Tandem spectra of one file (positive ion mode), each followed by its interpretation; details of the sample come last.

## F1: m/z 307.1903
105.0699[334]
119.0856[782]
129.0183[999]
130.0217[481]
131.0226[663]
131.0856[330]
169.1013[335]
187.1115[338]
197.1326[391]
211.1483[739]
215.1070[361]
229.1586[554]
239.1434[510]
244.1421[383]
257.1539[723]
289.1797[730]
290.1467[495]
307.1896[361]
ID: Fragments with one fitting formula: 131.0856 C10H11+, 129.0183 C5H5O4+, 119.0856 C9H11+, 105.0699 C8H9+. Observed at 511 s.

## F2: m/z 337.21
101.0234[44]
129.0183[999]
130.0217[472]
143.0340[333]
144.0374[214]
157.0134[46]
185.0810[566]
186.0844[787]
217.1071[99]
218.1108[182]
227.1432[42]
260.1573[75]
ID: Fragments with one fitting formula: 143.0340 C6H7O4+, 129.0183 C5H5O4+. Observed at 586 s.

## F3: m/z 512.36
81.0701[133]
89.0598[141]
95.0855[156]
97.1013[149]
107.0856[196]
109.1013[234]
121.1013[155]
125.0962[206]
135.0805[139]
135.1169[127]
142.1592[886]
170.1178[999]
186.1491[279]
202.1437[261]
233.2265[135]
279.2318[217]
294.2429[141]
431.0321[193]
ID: Fragments with one fitting formula: 170.1178 C9H16NO2+, 142.1592 C9H20N+, 135.1169 C10H15+, 135.0805 C9H11O+, 125.0962 C8H13O+, 121.1013 C9H13+, 109.1013 C8H13+, 107.0856 C8H11+, 97.1013 C7H13+, 95.0855 C7H11+, 89.0598 C4H9O2+, 81.0701 C6H9+. Observed at 649 s.

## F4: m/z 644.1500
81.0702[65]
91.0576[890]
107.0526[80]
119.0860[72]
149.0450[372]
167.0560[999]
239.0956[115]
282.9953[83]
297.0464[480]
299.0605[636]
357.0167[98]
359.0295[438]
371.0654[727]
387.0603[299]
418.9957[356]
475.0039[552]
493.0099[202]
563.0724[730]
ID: Fragments with one fitting formula: 149.0450 C5H9O5+, 119.0860 C9H11+, 81.0702 C6H9+. Observed at 694 s.

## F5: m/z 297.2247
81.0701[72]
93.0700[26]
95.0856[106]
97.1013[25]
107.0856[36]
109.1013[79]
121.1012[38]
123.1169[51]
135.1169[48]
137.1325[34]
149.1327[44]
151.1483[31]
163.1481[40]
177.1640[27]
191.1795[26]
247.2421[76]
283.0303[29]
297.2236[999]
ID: Fragments with one fitting formula: 163.1481 C12H19+, 151.1483 C11H19+, 149.1327 C11H17+, 137.1325 C10H17+, 135.1169 C10H15+, 123.1169 C9H15+, 121.1012 C9H13+, 109.1013 C8H13+, 107.0856 C8H11+, 97.1013 C7H13+, 95.0856 C7H11+, 93.0700 C7H9+, 81.0701 C6H9+. Observed at 653 s.

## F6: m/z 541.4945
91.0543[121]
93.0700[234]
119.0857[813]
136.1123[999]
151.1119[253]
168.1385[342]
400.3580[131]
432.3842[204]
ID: Fragments with one fitting formula: 168.1385 C10H18NO+, 151.1119 C10H15O+, 136.1123 C9H14N+, 119.0857 C9H11+, 93.0700 C7H9+, 91.0543 C7H7+. Observed at 729 s.

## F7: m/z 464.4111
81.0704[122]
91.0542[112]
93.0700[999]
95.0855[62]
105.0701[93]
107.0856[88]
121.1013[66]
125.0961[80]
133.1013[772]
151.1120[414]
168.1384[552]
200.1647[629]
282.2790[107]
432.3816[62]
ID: Fragments with one fitting formula: 168.1384 C10H18NO+, 151.1120 C10H15O+, 133.1013 C10H13+, 125.0961 C8H13O+, 121.1013 C9H13+, 107.0856 C8H11+, 105.0701 C8H9+, 95.0855 C7H11+, 93.0700 C7H9+, 91.0542 C7H7+, 81.0704 C6H9+. Observed at 704 s.

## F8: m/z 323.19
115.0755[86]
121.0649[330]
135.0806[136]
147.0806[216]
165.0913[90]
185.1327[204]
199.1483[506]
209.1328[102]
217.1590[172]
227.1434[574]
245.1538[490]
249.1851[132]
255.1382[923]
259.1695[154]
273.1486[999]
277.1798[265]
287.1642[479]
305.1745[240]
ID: Fragments with one fitting formula: 135.0806 C9H11O+, 121.0649 C8H9O+, 115.0755 C6H11O2+. Observed at 550 s.

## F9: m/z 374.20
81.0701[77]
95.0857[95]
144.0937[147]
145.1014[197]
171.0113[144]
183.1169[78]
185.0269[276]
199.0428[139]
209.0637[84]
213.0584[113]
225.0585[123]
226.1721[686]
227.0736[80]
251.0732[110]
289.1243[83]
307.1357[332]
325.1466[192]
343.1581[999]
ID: Fragments with one fitting formula: 145.1014 C11H13+, 95.0857 C7H11+, 81.0701 C6H9+. Observed at 541 s.

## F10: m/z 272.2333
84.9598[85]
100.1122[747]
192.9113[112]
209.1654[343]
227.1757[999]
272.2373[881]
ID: Fragments with one fitting formula: 100.1122 C6H14N+. Observed at 846 s.

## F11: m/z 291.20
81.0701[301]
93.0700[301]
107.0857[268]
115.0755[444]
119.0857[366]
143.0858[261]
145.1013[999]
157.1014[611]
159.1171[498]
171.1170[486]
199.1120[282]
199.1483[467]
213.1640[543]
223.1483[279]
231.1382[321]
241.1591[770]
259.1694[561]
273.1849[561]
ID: Fragments with one fitting formula: 115.0755 C6H11O2+, 81.0701 C6H9+. Observed at 526 s.

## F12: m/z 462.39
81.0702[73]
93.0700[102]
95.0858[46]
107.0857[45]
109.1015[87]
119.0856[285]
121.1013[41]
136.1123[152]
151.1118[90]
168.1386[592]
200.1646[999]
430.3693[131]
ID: Fragments with one fitting formula: 168.1386 C10H18NO+, 151.1118 C10H15O+, 136.1123 C9H14N+, 119.0856 C9H11+, 109.1015 C8H13+, 93.0700 C7H9+, 81.0702 C6H9+. Observed at 705 s.

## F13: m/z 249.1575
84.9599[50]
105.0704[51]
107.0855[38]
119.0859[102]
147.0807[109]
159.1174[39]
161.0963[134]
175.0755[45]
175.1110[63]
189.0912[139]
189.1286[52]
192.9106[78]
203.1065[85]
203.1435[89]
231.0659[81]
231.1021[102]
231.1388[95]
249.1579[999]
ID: Fragments with one fitting formula: 107.0855 C8H11+. Observed at 854 s.

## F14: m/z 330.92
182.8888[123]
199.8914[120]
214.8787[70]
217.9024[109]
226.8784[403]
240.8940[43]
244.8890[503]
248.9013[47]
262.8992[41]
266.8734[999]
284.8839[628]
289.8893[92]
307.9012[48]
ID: Reads as inorganic or metal-containing ion. (p = 0.80). Observed at 788 s.

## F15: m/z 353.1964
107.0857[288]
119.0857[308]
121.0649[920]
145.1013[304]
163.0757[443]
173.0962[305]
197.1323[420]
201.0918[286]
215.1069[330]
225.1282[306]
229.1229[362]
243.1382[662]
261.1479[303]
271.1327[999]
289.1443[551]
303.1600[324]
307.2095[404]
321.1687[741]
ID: Fragments with one fitting formula: 145.1013 C11H13+, 121.0649 C8H9O+, 119.0857 C9H11+, 107.0857 C8H11+. Observed at 524 s.

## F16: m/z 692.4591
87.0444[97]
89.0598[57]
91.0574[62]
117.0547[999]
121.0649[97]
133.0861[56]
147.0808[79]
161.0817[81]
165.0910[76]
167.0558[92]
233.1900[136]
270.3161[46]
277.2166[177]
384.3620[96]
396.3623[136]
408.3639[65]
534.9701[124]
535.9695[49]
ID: Fragments with one fitting formula: 133.0861 C6H13O3+, 121.0649 C8H9O+, 117.0547 C5H9O3+, 89.0598 C4H9O2+, 87.0444 C4H7O2+. Observed at 639 s.

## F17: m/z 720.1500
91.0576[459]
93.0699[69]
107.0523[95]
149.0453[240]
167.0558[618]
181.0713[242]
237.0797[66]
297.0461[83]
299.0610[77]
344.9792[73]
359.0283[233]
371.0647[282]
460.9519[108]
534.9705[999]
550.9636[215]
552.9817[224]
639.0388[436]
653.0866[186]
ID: Fragments with one fitting formula: 93.0699 C7H9+. Observed at 684 s.

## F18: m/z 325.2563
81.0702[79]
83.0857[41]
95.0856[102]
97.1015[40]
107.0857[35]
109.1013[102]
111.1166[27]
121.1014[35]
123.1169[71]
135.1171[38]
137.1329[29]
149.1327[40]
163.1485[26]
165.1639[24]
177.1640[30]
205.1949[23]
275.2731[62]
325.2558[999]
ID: Fragments with one fitting formula: 165.1639 C12H21+, 163.1485 C12H19+, 149.1327 C11H17+, 137.1329 C10H17+, 135.1171 C10H15+, 123.1169 C9H15+, 121.1014 C9H13+, 111.1166 C8H15+, 109.1013 C8H13+, 107.0857 C8H11+, 97.1015 C7H13+, 95.0856 C7H11+, 83.0857 C6H11+, 81.0702 C6H9+. Observed at 674 s.

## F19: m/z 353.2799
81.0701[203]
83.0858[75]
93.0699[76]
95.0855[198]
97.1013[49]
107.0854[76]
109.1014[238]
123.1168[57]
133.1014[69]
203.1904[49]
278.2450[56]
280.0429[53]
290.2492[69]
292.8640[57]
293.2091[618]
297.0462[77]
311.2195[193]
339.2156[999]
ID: Fragments with one fitting formula: 133.1014 C10H13+, 123.1168 C9H15+, 109.1014 C8H13+, 107.0854 C8H11+, 95.0855 C7H11+, 93.0699 C7H9+, 83.0858 C6H11+, 81.0701 C6H9+. Observed at 676 s.

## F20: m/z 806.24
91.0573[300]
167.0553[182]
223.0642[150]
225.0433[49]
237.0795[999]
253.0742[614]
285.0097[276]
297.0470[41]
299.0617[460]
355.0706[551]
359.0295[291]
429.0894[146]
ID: Reads as siloxane background ion. (p = 0.95). Observed at 703 s.

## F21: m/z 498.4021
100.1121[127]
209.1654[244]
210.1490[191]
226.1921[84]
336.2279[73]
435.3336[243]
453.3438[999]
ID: Fragments with one fitting formula: 100.1121 C6H14N+. Observed at 813 s.

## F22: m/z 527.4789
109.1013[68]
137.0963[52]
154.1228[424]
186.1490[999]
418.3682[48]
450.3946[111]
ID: Fragments with one fitting formula: 154.1228 C9H16NO+, 137.0963 C9H13O+, 109.1013 C8H13+. Observed at 719 s.

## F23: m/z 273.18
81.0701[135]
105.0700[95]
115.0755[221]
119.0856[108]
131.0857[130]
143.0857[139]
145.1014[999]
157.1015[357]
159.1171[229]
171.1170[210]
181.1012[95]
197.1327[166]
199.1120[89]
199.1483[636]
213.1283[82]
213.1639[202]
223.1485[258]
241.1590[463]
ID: Fragments with one fitting formula: 115.0755 C6H11O2+, 81.0701 C6H9+. Observed at 581 s.

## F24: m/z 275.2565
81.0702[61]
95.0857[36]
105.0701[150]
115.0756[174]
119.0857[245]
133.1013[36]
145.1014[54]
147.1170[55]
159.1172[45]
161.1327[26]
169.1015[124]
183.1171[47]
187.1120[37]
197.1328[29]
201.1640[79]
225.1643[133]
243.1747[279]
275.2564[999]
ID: No annotation. Observed at 559 s.

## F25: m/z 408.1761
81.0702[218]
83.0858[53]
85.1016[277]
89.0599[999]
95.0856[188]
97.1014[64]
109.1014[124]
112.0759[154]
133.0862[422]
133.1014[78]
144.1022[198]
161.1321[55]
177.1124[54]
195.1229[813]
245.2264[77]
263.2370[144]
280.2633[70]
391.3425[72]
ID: Fragments with one fitting formula: 161.1321 C12H17+, 144.1022 C7H14NO2+, 133.1014 C10H13+, 133.0862 C6H13O3+, 112.0759 C6H10NO+, 109.1014 C8H13+, 97.1014 C7H13+, 95.0856 C7H11+, 89.0599 C4H9O2+, 85.1016 C6H13+, 83.0858 C6H11+, 81.0702 C6H9+. Observed at 676 s.

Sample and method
Source given for the study: environmental samples
Instrument: Q Exactive
Sample: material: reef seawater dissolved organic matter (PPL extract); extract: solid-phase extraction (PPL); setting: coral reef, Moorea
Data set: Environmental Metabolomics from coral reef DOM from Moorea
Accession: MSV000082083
